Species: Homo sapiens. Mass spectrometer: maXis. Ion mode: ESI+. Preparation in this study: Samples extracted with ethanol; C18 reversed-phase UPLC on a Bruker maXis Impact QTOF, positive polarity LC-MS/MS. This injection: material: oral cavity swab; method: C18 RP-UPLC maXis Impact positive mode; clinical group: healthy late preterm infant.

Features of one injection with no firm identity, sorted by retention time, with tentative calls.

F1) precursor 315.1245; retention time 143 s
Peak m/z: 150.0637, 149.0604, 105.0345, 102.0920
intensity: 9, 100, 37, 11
Likely Diethylene glycol dibenzoate, O=C(OCCOCCOC(=O)c1ccccc1)c1ccccc1 or a close isomer (C18H18O5, [M+H]+). Estimated probability 0.89.
Assigned peaks: 105.0345 C7H5O+; 149.0604 C9H9O2+
Ranked candidates for C18H18O5 [M+H]+: 48% Diethylene glycol dibenzoate, O=C(OCCOCCOC(=O)c1ccccc1)c1ccccc1; 52% other

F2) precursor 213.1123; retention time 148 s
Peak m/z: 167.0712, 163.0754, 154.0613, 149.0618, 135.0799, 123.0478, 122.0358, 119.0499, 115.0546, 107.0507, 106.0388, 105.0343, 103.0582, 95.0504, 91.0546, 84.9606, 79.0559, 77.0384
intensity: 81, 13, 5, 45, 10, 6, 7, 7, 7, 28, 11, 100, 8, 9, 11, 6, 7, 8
Ion C11H17O4+, likely [M+H]+ of C11H16O4; structure open. Estimated probability 0.85.
Assigned peaks: 77.0384 C6H5+; 79.0559 C6H7+; 91.0546 C7H7+; 95.0504 C6H7O+; 105.0343 C7H5O+; 107.0507 C7H7O+; 115.0546 C9H7+ (loss of C2H10O4); 119.0499 C8H7O+ (loss of C3H10O3); 135.0799 C9H11O+ (loss of C2H6O3); 149.0618 C9H9O2+ (loss of C2H8O2); 163.0754 C10H11O2+ (loss of CH6O2); 167.0712 C9H11O3+ (loss of C2H6O)
Ranked candidates for C11H16O4 [M+H]+: 11% 4-(3-hydroxypropyl)-2,6-dimethoxyphenol, COc1cc(CCCO)cc(OC)c1O; 4% 2-[2-hydroxyethoxy(phenyl)methoxy]ethanol, OCCOC(OCCO)c1ccccc1; 85% other

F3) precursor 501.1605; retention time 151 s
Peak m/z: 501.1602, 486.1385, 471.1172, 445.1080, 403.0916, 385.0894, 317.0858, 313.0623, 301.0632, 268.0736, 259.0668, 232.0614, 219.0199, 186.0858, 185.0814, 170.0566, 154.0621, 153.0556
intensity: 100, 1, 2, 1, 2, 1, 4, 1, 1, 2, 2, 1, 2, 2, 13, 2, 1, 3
[M+Na]+ of C20H30O13; a weak lead is Kelampayoside A, COc1cc(OC2OC(COC3OCC(O)(CO)C3O)C(O)C(O)C2O)cc(OC)c1OC or something close to it. A better scan would help confirm this. Estimated probability 0.57.
Assigned peaks: 153.0556 C8H9O3+; 259.0668 C7H15O10+; 403.0916 C16H19O12+ (loss of C4H11NaO); 471.1172 C18H24NaO13+ (loss of C2H6); 501.1602 C20H30NaO13+ precursor

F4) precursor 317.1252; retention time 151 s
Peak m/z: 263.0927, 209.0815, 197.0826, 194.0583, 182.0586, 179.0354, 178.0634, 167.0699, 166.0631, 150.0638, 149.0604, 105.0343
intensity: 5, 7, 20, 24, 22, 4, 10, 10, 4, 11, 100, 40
Ion C14H21O8+, likely [M+H]+ of C14H20O8; structure open. A better scan would help confirm this. Estimated probability 0.78.
Assigned peaks: 105.0343 C7H5O+; 149.0604 C9H9O2+; 167.0699 C9H11O3+; 197.0826 C10H13O4+; 209.0815 C11H13O4+; 263.0927 C14H15O5+ (loss of 3 H2O)

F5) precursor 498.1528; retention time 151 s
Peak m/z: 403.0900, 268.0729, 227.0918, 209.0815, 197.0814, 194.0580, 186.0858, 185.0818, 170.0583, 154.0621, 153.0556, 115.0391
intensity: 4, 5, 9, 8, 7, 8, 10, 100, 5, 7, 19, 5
Tentative composition C19H29N3NaO9S+. Another ion of the same compound would help confirm this. Estimated probability 0.81.
Assigned peaks: 115.0391 C5H7O3+; 153.0556 C8H9O3+; 185.0818 C9H13O4+

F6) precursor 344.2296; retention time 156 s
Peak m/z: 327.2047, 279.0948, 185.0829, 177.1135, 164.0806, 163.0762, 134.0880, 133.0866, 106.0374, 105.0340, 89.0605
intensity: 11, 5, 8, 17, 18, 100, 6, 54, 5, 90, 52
[M+NH4]+ of C14H30O8, probably heptaethylene glycol, OCCOCCOCCOCCOCCOCCOCCO. Class: Organooxygen compounds. Estimated probability 0.88.
Assigned peaks: 89.0605 C4H9O2+; 105.0340 C7H5O+; 133.0866 C6H13O3+; 163.0762 C10H11O2+; 177.1135 C8H17O4+; 185.0829 C9H13O4+; 327.2047 C14H31O8+ (loss of NH3)
Ranked candidates for C14H30O8 [M+NH4]+: 88% heptaethylene glycol, OCCOCCOCCOCCOCCOCCOCCO; 12% other

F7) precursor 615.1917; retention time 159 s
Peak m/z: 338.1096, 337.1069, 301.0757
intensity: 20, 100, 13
Formula candidates: C27H35O16+, score 0.53. Top candidate: [M+H]+ of C27H34O16. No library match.

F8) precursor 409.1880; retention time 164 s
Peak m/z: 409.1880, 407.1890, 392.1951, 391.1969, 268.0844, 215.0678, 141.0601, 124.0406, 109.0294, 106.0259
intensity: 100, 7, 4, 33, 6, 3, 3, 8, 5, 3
Tentative composition C19H30NaO8+. A better scan would help confirm this.

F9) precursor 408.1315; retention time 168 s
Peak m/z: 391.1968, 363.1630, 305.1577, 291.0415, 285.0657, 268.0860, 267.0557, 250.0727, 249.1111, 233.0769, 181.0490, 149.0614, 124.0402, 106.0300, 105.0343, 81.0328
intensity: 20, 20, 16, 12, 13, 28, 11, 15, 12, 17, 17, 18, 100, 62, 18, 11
Tentative composition C19H22NO9+. A better scan would help confirm this. Estimated probability 0.72.
Assigned peaks: 81.0328 C5H5O+; 105.0343 C7H5O+; 106.0300 C6H4NO+; 124.0402 C6H6NO2+; 149.0614 C9H9O2+; 181.0490 C9H9O4+; 249.1111 C14H17O4+; 250.0727 C12H12NO5+; 268.0860 C12H14NO6+

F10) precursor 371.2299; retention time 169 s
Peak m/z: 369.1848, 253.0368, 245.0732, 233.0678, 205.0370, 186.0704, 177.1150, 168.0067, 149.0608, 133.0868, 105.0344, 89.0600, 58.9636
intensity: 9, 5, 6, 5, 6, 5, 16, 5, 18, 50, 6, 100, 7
[M+H]+ of C16H34O9, probably Octaethylene glycol, OCCOCCOCCOCCOCCOCCOCCOCCO. Class: Organooxygen compounds. Estimated probability 0.88.
Assigned peaks: 89.0600 C4H9O2+; 105.0344 C7H5O+; 133.0868 C6H13O3+; 149.0608 C9H9O2+; 177.1150 C8H17O4+
Ranked candidates for C16H34O9 [M+H]+: 88% Octaethylene glycol, OCCOCCOCCOCCOCCOCCOCCOCCO; 12% other

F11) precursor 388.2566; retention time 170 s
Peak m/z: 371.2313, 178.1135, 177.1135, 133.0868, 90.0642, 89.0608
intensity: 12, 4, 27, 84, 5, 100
[M+NH4]+ of C16H34O9, probably Octaethylene glycol, OCCOCCOCCOCCOCCOCCOCCOCCO. Class: Organooxygen compounds. Estimated probability 0.88.
Assigned peaks: 89.0608 C4H9O2+; 133.0868 C6H13O3+; 177.1135 C8H17O4+; 371.2313 C16H35O9+ (loss of NH3)
Ranked candidates for C16H34O9 [M+NH4]+: 88% Octaethylene glycol, OCCOCCOCCOCCOCCOCCOCCOCCO; 12% other

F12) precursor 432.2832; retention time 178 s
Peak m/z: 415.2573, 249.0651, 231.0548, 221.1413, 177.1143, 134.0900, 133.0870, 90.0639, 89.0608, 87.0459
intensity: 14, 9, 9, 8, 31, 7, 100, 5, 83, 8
[M+NH4]+ of C18H38O10, probably Nonaethylene glycol, OCCOCCOCCOCCOCCOCCOCCOCCOCCO. Class: Organooxygen compounds. Estimated probability 0.87.
Assigned peaks: 87.0459 C4H7O2+; 89.0608 C4H9O2+; 133.0870 C6H13O3+; 177.1143 C8H17O4+; 221.1413 C10H21O5+; 415.2573 C18H39O10+ (loss of NH3)
Ranked candidates for C18H38O10 [M+NH4]+: 87% Nonaethylene glycol, OCCOCCOCCOCCOCCOCCOCCOCCOCCO; 13% other

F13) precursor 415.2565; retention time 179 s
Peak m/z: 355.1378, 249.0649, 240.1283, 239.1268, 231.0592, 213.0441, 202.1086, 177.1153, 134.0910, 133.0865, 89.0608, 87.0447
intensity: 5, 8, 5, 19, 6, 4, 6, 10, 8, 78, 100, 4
[M+H]+ of C18H38O10, probably Nonaethylene glycol, OCCOCCOCCOCCOCCOCCOCCOCCOCCO. Class: Organooxygen compounds. Estimated probability 0.77.
Assigned peaks: 87.0447 C4H7O2+; 89.0608 C4H9O2+; 133.0865 C6H13O3+
Ranked candidates for C18H38O10 [M+H]+: 77% Nonaethylene glycol, OCCOCCOCCOCCOCCOCCOCCOCCOCCO; 23% other

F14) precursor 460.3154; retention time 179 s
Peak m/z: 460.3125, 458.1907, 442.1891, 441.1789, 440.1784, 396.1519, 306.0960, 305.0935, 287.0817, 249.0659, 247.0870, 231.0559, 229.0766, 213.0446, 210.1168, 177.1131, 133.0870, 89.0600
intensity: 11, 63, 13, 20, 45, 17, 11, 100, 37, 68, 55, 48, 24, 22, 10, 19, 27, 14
Tentative composition C20H46NO10+. A better scan would help confirm this. Much of the strong signal is not assigned to this ion.

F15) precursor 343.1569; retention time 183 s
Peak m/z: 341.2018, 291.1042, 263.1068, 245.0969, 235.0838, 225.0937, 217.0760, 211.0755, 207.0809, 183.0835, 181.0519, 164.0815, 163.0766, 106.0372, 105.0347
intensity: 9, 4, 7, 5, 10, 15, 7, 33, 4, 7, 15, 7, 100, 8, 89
[M+H]+ of C20H22O5; a weak lead is Di(propylene glycol) dibenzoate, CC(COCC(C)OC(=O)c1ccccc1)OC(=O)c1ccccc1 or something close to it. Estimated probability 0.64.
Assigned peaks: 105.0347 C7H5O+; 163.0766 C10H11O2+; 181.0519 C9H9O4+; 207.0809 C15H11O+; 211.0755 C14H11O2+; 225.0937 C15H13O2+; 245.0969 C18H13O+ (loss of C2H10O4); 263.1068 C18H15O2+ (loss of C2H8O3); 291.1042 C19H15O3+ (loss of CH8O2)
Ranked candidates for C20H22O5 [M+H]+: 44% Di(propylene glycol) dibenzoate, CC(COCC(C)OC(=O)c1ccccc1)OC(=O)c1ccccc1; 23% 2-(2-benzoyloxypropoxy)propyl benzoate, CC(COC(=O)c1ccccc1)OCC(C)OC(=O)c1ccccc1; 11% 3-(3-benzoyloxypropoxy)propyl benzoate, O=C(OCCCOCCCOC(=O)c1ccccc1)c1ccccc1; 3% 3-(2-benzoyloxypropoxy)propyl benzoate, CC(COCCCOC(=O)c1ccccc1)OC(=O)c1ccccc1; 19% other

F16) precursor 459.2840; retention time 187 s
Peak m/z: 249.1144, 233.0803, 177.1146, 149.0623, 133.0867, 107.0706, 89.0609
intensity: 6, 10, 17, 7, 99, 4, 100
[M+H]+ of C20H42O11, probably decaethylene glycol, OCCOCCOCCOCCOCCOCCOCCOCCOCCOCCO. Class: Organooxygen compounds. Estimated probability 0.87.
Assigned peaks: 89.0609 C4H9O2+; 107.0706 C4H11O3+; 133.0867 C6H13O3+; 149.0623 C9H9O2+; 177.1146 C8H17O4+; 233.0803 C13H13O4+; 249.1144 C14H17O4+
Ranked candidates for C20H42O11 [M+H]+: 87% decaethylene glycol, OCCOCCOCCOCCOCCOCCOCCOCCOCCOCCO; 13% other

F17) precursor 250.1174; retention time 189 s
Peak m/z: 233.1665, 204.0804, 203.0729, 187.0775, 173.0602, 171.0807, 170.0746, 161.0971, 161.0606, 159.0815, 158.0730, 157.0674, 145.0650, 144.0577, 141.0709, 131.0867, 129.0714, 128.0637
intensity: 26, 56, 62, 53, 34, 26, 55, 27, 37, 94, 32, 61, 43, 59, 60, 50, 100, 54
Tentative composition C14H17O4+. The selected precursor is its M+1 isotope peak. Estimated probability 0.54.

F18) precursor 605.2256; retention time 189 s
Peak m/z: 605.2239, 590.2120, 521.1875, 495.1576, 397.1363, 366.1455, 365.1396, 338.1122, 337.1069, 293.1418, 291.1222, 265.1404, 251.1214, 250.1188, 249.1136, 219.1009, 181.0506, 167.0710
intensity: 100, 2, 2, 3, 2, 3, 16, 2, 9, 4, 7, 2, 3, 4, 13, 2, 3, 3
Ion C28H38NaO13+, likely [M+Na]+ of C28H38O13; structure open. A better scan would help confirm this. Estimated probability 0.86.
Assigned peaks: 167.0710 C9H11O3+; 181.0506 C9H9O4+; 265.1404 C13H22NaO4+; 293.1418 C16H21O5+; 337.1069 C18H18NaO5+; 495.1576 C23H27O12+; 605.2239 C28H38NaO13+ precursor

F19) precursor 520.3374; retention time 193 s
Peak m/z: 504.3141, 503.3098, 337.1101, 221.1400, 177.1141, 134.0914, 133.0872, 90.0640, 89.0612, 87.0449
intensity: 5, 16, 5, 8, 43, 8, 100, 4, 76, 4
[M+NH4]+ of C22H46O12, probably undecaethylene glycol, OCCOCCOCCOCCOCCOCCOCCOCCOCCOCCOCCO. Class: Organooxygen compounds. Estimated probability 0.85.
Assigned peaks: 87.0449 C4H7O2+; 89.0612 C4H9O2+; 133.0872 C6H13O3+; 177.1141 C8H17O4+; 221.1400 C10H21O5+; 503.3098 C22H47O12+ (loss of NH3)
Ranked candidates for C22H46O12 [M+NH4]+: 85% undecaethylene glycol, OCCOCCOCCOCCOCCOCCOCCOCCOCCOCCOCCO; 15% other

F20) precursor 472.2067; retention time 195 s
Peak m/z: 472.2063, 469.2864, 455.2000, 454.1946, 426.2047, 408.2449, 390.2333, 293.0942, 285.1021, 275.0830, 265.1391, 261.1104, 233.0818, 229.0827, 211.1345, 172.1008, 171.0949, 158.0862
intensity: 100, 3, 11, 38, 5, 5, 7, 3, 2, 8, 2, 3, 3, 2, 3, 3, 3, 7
Mass differences fit H2O to 454.1946, CH2O2 to 426.2047. Formula: undetermined. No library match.

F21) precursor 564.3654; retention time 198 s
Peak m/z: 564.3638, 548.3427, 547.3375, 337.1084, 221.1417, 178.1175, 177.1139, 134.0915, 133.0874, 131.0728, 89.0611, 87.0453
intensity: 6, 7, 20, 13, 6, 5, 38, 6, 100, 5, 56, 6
[M+NH4]+ of C24H50O13; a weak lead is dodecaethylene glycol, OCCOCCOCCOCCOCCOCCOCCOCCOCCOCCOCCOCCO or something close to it. A better scan would help confirm this. Estimated probability 0.57.
Assigned peaks: 87.0453 C4H7O2+; 89.0611 C4H9O2+; 133.0874 C6H13O3+; 177.1139 C8H17O4+; 547.3375 C24H51O13+ (loss of NH3); 564.3638 C24H54NO13+ precursor
Ranked candidates for C24H50O13 [M+NH4]+: 38% dodecaethylene glycol, OCCOCCOCCOCCOCCOCCOCCOCCOCCOCCOCCOCCO; 62% other

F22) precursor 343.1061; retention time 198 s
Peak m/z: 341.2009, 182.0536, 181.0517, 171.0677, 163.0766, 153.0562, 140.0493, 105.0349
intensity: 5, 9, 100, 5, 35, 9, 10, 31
[M+H-H2O]+ of C15H20O10; a weak lead is COc1cc(C(=O)OCC2OC(O)C(O)C(O)C2O)cc(OC)c1O or something close to it. Estimated probability 0.51.
Assigned peaks: 105.0349 C7H5O+; 153.0562 C8H9O3+; 163.0766 C10H11O2+; 171.0677 C8H11O4+; 181.0517 C9H9O4+
Ranked candidates for C15H20O10 [M+H-H2O]+: 30% COc1cc(C(=O)OCC2OC(O)C(O)C(O)C2O)cc(OC)c1O; 8% Benzoic acid + 1O, 2MeO, O-Hex, COc1cc(C(=O)OC2OC(CO)C(O)C(O)C2O)cc(OC)c1O; 5% COc1cc(C(=O)OC2C(O)OC(CO)C(O)C2O)cc(OC)c1O; 4% COc1cc(C(=O)OC2C(O)C(O)OC(CO)C2O)cc(OC)c1O (in silico); 53% other

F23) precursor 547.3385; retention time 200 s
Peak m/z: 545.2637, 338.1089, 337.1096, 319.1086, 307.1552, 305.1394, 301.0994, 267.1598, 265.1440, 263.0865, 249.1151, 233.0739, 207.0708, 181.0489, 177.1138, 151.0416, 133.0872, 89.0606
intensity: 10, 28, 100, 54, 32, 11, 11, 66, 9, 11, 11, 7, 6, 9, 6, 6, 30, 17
Tentative composition C24H51O13+. A better scan would help confirm this. Much of the strong signal is not assigned to this ion.

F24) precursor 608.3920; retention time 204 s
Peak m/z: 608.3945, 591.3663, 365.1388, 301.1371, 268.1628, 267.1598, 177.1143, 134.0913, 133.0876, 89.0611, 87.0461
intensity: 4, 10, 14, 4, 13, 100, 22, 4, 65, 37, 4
[M+NH4]+ of C26H54O14, probably HO-PEG13-OH, OCCOCCOCCOCCOCCOCCOCCOCCOCCOCCOCCOCCOCCO. Class: Organooxygen compounds. Estimated probability 0.72.
Assigned peaks: 87.0461 C4H7O2+; 89.0611 C4H9O2+; 133.0876 C6H13O3+; 177.1143 C8H17O4+; 267.1598 C15H23O4+; 591.3663 C26H55O14+ (loss of NH3); 608.3945 C26H58NO14+ precursor
Ranked candidates for C26H54O14 [M+NH4]+: 72% HO-PEG13-OH, OCCOCCOCCOCCOCCOCCOCCOCCOCCOCCOCCOCCOCCO; 28% other

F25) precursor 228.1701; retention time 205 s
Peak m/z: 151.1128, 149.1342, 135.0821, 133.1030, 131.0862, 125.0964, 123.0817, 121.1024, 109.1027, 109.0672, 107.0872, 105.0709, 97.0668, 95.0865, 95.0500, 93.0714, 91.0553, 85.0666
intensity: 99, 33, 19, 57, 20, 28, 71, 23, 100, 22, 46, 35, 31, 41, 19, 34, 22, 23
Ion C13H23O3+, likely [M+H]+ of C13H22O3; structure open. The selected precursor is its M+1 isotope peak. Estimated probability 0.74.
